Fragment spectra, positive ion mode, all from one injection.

{"spectrum_id": "S1", "precursor_mz": 546.4517, "peak_mz": [55.0558,83.0868,100.1125,529.3749,546.4536], "rel": [0.01,0.04,0.38,0.03,1.00], "ann": ["","","C6H14N+","","C34H60NO4+ (precursor)"]}
Annotation: Tentative composition C34H60NO4+. A better scan would help confirm this. Estimated probability 0.71. Retention time: 329 s.

{"spectrum_id": "S2", "precursor_mz": 313.1427, "peak_mz": [59.0645,65.0402,84.0818,91.0554,100.1142,101.1127,127.0836,149.0237,149.0501,170.0947,205.0867,254.1536,269.0370,313.1427], "rel": [0.03,0.06,0.02,0.78,0.05,0.03,0.01,1.00,0.02,0.03,0.33,0.08,0.02,0.50], "ann": ["","","","","","","","C8H5O3+","","","C12H13O3+","","","C19H21O4+ (precursor)"]}
Annotation: [M+H]+ of C19H20O4; probably Benzyl butyl phthalate, CCCCOC(=O)c1ccccc1C(=O)OCc1ccccc1 or a near isomer. A better scan would help confirm this. Estimated probability 0.77. Retention time: 331 s.
Structure candidates for C19H20O4 [M+H]+, most likely first: Benzyl butyl phthalate, CCCCOC(=O)c1ccccc1C(=O)OCc1ccccc1: 0.77; not listed: 0.23

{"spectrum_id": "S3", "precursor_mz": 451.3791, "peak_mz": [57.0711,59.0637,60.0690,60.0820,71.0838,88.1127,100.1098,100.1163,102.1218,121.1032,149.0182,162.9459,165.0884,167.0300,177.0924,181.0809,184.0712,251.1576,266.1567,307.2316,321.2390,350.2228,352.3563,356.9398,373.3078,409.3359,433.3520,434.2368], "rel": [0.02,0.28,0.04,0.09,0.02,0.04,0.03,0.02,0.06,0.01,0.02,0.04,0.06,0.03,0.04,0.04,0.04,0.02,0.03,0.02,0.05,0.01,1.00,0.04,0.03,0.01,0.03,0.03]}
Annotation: Tentative composition C28H51O4+. A better scan would help confirm this. Retention time: 332 s.

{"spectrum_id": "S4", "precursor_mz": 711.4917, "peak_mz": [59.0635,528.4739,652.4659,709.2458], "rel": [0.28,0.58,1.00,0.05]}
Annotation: Tentative composition C42H67N2O7+. Another ion of the same compound would help confirm this. Retention time: 322 s.

{"spectrum_id": "S5", "precursor_mz": 487.2343, "peak_mz": [88.1127,97.0773,129.0049,147.0210,147.1144,159.0204,165.0304,210.9865,229.0041,305.0331,361.1005,417.1599,427.3524,487.2401], "rel": [0.02,0.03,0.01,0.11,0.04,0.01,0.04,0.03,0.03,0.05,0.12,1.00,0.01,0.61], "ann": ["","","","C5H8O3P+","","","","","","C11H15O6P2+","","C19H31O6P2+ loss of C5H10","","C24H41O6P2+ (precursor)"]}
Annotation: Likely formula C24H40O6P2 ([M+H]+, ion C24H41O6P2+). Estimated probability 0.78. Retention time: 307 s.
Structure candidates for C24H40O6P2 [M+H]+, most likely first: CC(C)(C)COP1OCC2(CO1)COP(Oc1ccc(C(C)(C)C)cc1C(C)(C)C)OC2 (in silico): 0.20; not listed: 0.80

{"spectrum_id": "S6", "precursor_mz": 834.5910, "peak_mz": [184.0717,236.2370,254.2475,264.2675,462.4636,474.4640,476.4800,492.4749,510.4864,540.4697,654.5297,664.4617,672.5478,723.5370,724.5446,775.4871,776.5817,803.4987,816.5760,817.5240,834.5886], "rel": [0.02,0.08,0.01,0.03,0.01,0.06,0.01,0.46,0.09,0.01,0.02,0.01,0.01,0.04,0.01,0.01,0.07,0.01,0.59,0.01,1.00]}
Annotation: Ion formula C44H84NO13+; adduct and structure open. Retention time: 310 s.

{"spectrum_id": "S7", "precursor_mz": 802.5311, "peak_mz": [146.9823,184.0729,597.4791,619.4697,743.4581,802.5341], "rel": [0.01,0.01,0.02,0.10,0.12,1.00], "ann": ["C2H5NaO4P+","","","","","C44H78NNaO8P+ (precursor)"]}
Annotation: Tentative composition C44H78NNaO8P+. Estimated probability 0.87. Retention time: 327 s.

{"spectrum_id": "S8", "precursor_mz": 723.5396, "peak_mz": [146.9814,500.4818,518.4924,540.4742,664.4664,721.2307,723.5386], "rel": [0.01,0.01,0.01,0.21,0.35,0.01,1.00], "ann": ["","","","C34H63NNaO2+","C36H68NNaO6P+ loss of C3H9N","","C39H77N2NaO6P+ (precursor)"]}
Annotation: Tentatively the lipid SM 34:2;O2 (C39H77N2O6P, [M+Na]+). Estimated probability 0.55. Retention time: 312 s.

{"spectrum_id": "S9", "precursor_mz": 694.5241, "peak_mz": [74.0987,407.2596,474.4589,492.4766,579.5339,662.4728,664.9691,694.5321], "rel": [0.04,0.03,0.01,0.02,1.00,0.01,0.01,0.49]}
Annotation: Reads as inorganic or metal-containing ion. A better scan would help confirm this. Estimated probability 0.55. Retention time: 307 s.

{"spectrum_id": "S10", "precursor_mz": 788.5912, "peak_mz": [184.0729,730.5355,788.5889], "rel": [0.13,1.00,0.23], "ann": ["","C40H77NO8P+ loss of C2H6N2","C42H83N3O8P+ (precursor)"]}
Annotation: Tentative composition C42H83N3O8P+. Estimated probability 0.58. Retention time: 333 s.
Structure candidates for C42H82N3O8P [M+H]+, most likely first: CCCCCCCCCCCCCCCC(=O)OCC(COP(=O)([O-])OCC[N+](C)(C)C)OC(=O)CCCCCCCCCCCCC1(CCCC)N=N1: 0.14; CCCCCCCCCCCCCCCCCC(=O)OCC(COP(=O)([O-])OCC[N+](C)(C)C)OC(=O)CCCCCCCCCCC1(CCCC)N=N1: 0.05; CCCCCCCCCCCCCCCCCC(=O)OCC(COP(=O)([O-])OCC[N+](C)(C)C)OC(=O)CCCCC1(CCCCCCCCCC)N=N1: 0.03; not listed: 0.78

{"spectrum_id": "S11", "precursor_mz": 670.4677, "peak_mz": [119.0857,385.2958,413.3253,515.3669,519.3690,533.3428,533.3852,653.4390,670.4641], "rel": [0.19,0.02,0.01,0.02,0.04,0.01,0.03,1.00,0.55], "ann": ["C9H11+","","","","","","","C40H61O7+ loss of NH3","C40H64NO7+ (precursor)"]}
Annotation: Likely formula C40H60O7 ([M+NH4]+, ion C40H64NO7+). Estimated probability 0.79. Retention time: 324 s.
Structure candidates for C40H60O7 [M+NH4]+, most likely first: CCCCCCCCCCCCCCCCCC(=O)OCC(O)C1OC(c2ccc(C)cc2)OC2COC(c3ccc(C)cc3)OC21: 0.30; CCCCCCCCCCCCCCCCCC(=O)OCC(O)C1OC(c2ccc(C)c(C)c2)OC2COC(c3ccccc3)OC21 (in silico): 0.03; CCCCCCCCCCCCCCCC(=O)OCC(O)C1OC(c2ccc(CC)cc2)OC2COC(c3ccc(CC)cc3)OC21 (in silico): 0.03; not listed: 0.64

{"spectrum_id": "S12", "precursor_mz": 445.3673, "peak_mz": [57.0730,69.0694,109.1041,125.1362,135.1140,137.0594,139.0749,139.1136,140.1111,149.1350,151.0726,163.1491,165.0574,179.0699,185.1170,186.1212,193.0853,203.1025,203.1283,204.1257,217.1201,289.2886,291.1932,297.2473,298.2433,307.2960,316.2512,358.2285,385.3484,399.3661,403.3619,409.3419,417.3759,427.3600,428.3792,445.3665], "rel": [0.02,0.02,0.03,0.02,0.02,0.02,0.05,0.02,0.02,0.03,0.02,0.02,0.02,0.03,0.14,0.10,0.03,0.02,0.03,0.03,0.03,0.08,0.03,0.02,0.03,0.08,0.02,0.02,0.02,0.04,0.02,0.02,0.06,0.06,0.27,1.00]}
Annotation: Ion formula C29H49O3+; adduct and structure open. A better scan would help confirm this. Retention time: 329 s.

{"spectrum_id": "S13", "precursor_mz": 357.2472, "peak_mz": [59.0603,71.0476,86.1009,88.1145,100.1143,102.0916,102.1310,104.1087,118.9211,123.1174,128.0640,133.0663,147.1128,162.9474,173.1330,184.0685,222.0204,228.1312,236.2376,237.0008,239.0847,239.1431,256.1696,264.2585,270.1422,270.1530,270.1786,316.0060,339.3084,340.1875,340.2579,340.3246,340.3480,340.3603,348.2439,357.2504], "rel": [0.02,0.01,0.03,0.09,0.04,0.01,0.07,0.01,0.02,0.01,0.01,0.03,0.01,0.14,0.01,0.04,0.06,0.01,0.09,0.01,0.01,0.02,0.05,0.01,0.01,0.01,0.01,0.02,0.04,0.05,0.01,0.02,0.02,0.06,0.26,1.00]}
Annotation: By mass alone: 147.1128 C6H15N2O2+, 123.1174 C9H15+, 59.0603 C2H7N2+. Retention time: 306 s.

{"spectrum_id": "S14", "precursor_mz": 444.4060, "peak_mz": [57.0712,71.0878,113.1313,121.0999,139.1124,149.1002,167.1022,185.1161,203.1228,203.1306,297.2402,315.1764,315.1927,315.2525,399.2580,427.3058,427.3767], "rel": [0.02,0.02,0.01,0.05,0.11,0.01,0.02,1.00,0.02,0.08,0.10,0.03,0.01,0.18,0.03,0.07,1.00], "ann": ["","","","","C9H15O+","","","","","","","","","C18H35O4+","","","C26H51O4+ loss of NH3"]}
Annotation: Ion formula C26H54NO4+; adduct and structure open. Another ion of the same compound would help confirm this. Estimated probability 0.93. Retention time: 329 s.

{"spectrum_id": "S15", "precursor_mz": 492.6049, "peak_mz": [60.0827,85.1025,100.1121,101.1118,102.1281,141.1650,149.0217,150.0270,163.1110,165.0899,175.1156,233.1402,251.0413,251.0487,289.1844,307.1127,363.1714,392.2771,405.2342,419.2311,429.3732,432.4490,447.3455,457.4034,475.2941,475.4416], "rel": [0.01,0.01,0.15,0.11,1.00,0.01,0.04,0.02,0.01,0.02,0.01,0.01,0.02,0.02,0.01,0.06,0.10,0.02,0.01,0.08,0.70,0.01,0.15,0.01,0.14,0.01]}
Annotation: By mass alone: 102.1281 C6H16N+, 100.1121 C6H14N+. Retention time: 324 s.

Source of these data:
Organism or sample type: Homo sapiens
Method: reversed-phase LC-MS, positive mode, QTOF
Material: plasma
Treatment: rest
Clinical group: healthy control
Title: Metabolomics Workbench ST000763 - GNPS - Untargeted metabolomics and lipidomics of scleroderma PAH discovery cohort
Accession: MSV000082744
